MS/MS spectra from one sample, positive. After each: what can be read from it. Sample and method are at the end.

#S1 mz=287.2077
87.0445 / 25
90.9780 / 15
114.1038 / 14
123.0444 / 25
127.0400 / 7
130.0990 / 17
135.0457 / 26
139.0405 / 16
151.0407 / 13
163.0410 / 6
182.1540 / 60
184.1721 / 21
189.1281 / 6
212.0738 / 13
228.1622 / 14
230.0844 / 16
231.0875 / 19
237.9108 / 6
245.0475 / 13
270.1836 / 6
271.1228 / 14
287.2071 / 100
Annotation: Small ions: 87.0445 C4H7O2+. Observed at 70 s.

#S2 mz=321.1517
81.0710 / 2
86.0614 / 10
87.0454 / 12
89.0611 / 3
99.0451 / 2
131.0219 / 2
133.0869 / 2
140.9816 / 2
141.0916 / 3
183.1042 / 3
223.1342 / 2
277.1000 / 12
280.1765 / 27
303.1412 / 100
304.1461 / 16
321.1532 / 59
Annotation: Mass differences fit H2O to 303.1412. Observed at 70 s.

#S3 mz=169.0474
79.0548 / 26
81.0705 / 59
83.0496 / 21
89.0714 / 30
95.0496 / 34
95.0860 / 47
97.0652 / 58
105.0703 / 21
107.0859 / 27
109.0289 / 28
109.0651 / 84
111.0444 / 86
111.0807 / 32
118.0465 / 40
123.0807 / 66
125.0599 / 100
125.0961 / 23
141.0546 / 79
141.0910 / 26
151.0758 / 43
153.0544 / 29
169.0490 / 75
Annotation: Small ions: 97.0652 C6H9O+, 89.0714 C3H9N2O+, 83.0496 C5H7O+. Observed at 59 s.

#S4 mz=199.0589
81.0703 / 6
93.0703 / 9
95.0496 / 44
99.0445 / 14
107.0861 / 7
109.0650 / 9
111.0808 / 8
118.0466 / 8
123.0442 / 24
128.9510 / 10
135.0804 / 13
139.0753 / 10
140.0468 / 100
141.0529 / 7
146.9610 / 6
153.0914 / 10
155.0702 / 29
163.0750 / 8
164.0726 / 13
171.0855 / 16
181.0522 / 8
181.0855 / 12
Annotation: Tentatively Syringic acid, COc1cc(C(=O)O)cc(OC)c1O or a related isomer (C9H10O5, [M+H]+). Class: Benzene and substituted derivatives. Observed at 58 s.
Possible structures for C9H10O5 [M+H]+ (probability): Syringic acid, COc1cc(C(=O)O)cc(OC)c1O (0.33); 3-Hydroxy-4,5-dimethoxybenzoic acid, COc1cc(C(=O)O)cc(O)c1OC (0.16); none of these (0.51)
Fragment ions: 155.0702 C8H11O3+ (CO2 lost); 140.0468 C7H8O3+•; 123.0442 C7H7O2+ (C2H4O3 lost); 111.0808 C7H11O+ (C2O4 lost); 109.0650 C7H9O+ (C2H2O4 lost); 99.0445 C5H7O2+; 95.0496 C6H7O+; 93.0703 C7H9+; 81.0703 C6H9+

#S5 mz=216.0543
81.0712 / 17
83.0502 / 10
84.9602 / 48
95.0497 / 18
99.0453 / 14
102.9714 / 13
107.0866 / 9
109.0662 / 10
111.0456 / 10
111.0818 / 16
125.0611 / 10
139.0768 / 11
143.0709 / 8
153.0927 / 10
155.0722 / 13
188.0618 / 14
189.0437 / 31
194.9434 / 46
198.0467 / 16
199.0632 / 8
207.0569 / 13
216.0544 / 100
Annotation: Mass differences fit HCN to 189.0437. Small ions: 143.0709 C7H11O3+, 95.0497 C6H7O+. Observed at 63 s.

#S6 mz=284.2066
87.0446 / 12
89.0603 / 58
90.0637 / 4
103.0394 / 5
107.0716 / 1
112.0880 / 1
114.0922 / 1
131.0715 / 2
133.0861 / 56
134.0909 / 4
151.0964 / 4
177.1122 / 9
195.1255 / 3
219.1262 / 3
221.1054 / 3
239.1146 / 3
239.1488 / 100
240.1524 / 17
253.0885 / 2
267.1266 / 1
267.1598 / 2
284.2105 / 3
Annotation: [M+NH4]+ of C12H26O6; best candidate, uncertain: 3,6,9,12,15-Pentaoxaheptadecan-1-ol, CCOCCOCCOCCOCCOCCO. Class: Organooxygen compounds. Observed at 67 s.
Possible structures for C12H26O6 [M+NH4]+ (probability): 3,6,9,12,15-Pentaoxaheptadecan-1-ol, CCOCCOCCOCCOCCOCCO (0.54); none of these (0.46)
Fragment ions: 284.2105 precursor; 239.1488 C10H23O6+ (C2H7N lost); 151.0964 C6H15O4+; 103.0394 C4H7O3+; 89.0603 C4H9O2+; 87.0446 C4H7O2+

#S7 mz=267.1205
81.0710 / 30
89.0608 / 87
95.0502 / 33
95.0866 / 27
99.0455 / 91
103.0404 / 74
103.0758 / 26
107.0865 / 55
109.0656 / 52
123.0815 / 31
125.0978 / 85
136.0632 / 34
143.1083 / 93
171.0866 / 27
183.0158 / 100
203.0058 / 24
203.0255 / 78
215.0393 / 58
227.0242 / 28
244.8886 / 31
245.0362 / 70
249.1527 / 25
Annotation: Small ions: 109.0656 C7H9O+, 103.0758 C5H11O2+. Observed at 59 s.

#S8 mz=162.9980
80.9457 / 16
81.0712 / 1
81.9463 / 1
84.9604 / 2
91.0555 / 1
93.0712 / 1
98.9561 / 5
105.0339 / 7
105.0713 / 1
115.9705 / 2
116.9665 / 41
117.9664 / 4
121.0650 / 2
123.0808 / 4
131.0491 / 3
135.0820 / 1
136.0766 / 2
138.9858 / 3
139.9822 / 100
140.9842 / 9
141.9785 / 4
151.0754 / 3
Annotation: Reads as inorganic or metal-containing ion. Observed at 68 s.

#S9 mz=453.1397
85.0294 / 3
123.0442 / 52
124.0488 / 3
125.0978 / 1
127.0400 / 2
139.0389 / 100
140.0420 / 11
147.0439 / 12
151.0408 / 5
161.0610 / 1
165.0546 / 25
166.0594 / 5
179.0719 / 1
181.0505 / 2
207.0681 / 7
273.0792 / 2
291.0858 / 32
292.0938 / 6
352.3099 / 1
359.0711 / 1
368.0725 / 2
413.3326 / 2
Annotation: Tentatively Catechin 7-O-glucopyranoside, OCC1OC(Oc2cc(O)c3c(c2)OC(c2ccc(O)c(O)c2)C(O)C3)C(O)C(O)C1O or a related isomer (C21H24O11, [M+H]+). Class: Flavonoids. Observed at 58 s.
Possible structures for C21H24O11 [M+H]+ (probability): Catechin 7-O-glucopyranoside, OCC1OC(Oc2cc(O)c3c(c2)OC(c2ccc(O)c(O)c2)C(O)C3)C(O)C(O)C1O (0.50); Catechin-5-O-glucoside, OCC1OC(Oc2cc(O)cc3c2CC(O)C(c2ccc(O)c(O)c2)O3)C(O)C(O)C1O (0.17); Catechin 4'-O-glucopyranoside, OCC1OC(Oc2ccc(C3Oc4cc(O)cc(O)c4CC3O)cc2O)C(O)C(O)C1O (0.07); Catechin 3'-glucoside, OCC1OC(Oc2cc(C3Oc4cc(O)cc(O)c4CC3O)ccc2O)C(O)C(O)C1O (0.05); none of these (0.21)
Fragment ions: 291.0858 C15H15O6+; 165.0546 C9H9O3+; 147.0439 C9H7O2+; 139.0389 C7H7O3+; 123.0442 C7H7O2+

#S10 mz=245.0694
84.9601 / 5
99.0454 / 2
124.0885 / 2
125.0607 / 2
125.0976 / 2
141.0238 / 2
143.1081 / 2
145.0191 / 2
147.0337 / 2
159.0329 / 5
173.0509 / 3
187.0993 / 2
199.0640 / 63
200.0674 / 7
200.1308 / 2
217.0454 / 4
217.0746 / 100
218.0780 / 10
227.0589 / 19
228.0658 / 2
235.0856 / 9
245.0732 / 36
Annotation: Reads as metal adduct ion. Observed at 60 s.

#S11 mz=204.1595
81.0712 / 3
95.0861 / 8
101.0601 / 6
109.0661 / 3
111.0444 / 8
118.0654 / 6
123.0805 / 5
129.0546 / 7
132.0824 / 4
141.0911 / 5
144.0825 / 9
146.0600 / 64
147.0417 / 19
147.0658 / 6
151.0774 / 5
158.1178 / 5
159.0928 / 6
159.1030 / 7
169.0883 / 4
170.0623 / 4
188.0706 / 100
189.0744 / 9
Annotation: Best ion formula, uncertain: C10H22NO3+. This spectrum alone may not be enough to confirm it. Some main peaks are unassigned, so the spectrum may be mixed. Observed at 71 s.

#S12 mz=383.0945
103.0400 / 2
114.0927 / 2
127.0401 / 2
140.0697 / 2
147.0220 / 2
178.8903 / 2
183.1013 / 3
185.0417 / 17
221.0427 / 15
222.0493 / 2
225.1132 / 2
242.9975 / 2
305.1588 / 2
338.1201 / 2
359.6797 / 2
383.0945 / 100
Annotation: Likely COc1cc(C(=O)OC2OC(CO)C(O)C(O)C2O)cc(O)c1OC or a close isomer (C15H20O10, [M+Na]+). Observed at 60 s.
Possible structures for C15H20O10 [M+Na]+ (probability): Benzoic acid + 1O, 2MeO, O-Hex, COc1cc(C(=O)OC2OC(CO)C(O)C(O)C2O)cc(OC)c1O (0.11); Glucosyringic acid, COc1cc(C(=O)O)cc(OC)c1OC1OC(CO)C(O)C(O)C1O (0.10); COc1cc(C(=O)OC2OC(CO)C(O)C(O)C2O)cc(O)c1OC (0.06); none of these (0.73)
Fragment ions: 383.0945 precursor; 225.1132 C12H17O4+; 222.0493 C9H11NaO5+•; 221.0427 C9H10NaO5+; 185.0417 C6H10NaO5+; 183.1013 C10H15O3+; 127.0401 C6H7O3+; 103.0400 C4H7O3+

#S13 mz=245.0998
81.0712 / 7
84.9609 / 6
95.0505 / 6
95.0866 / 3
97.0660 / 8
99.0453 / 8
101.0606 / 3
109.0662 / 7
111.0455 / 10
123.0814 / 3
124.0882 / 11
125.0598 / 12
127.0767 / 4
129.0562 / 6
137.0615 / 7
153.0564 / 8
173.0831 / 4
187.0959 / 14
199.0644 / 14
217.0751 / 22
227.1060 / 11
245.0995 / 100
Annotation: Composition C9H18NaO6+; not identified further. Another ion of the same compound would help confirm this. Observed at 69 s.

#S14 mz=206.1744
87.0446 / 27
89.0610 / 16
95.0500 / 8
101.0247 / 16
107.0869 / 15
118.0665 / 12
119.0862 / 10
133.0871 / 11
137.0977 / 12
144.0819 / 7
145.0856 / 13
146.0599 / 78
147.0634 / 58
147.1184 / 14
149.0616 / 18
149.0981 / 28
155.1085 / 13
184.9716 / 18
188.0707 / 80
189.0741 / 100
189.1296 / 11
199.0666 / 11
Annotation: Composition C10H24NO3+; not identified further. This scan alone may not settle the call. Some main peaks are unassigned, so the spectrum may be mixed. Observed at 62 s.

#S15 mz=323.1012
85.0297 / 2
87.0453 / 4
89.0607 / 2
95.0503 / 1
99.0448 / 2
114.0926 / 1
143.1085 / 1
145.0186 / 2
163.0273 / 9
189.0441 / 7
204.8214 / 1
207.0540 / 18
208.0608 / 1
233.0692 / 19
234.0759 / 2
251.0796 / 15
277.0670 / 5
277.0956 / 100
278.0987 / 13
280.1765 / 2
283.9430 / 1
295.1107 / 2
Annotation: Reads as metal adduct ion. Observed at 61 s.

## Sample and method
Source given for the study: environmental samples
Instrument: Q Exactive
Preparation in this study: Swab extracts analysed by LC-MS/MS on a Q Exactive.
Study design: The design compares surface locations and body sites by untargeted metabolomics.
Area: Driver
Material: car surface swab
Project: MS Human habitat Group 3
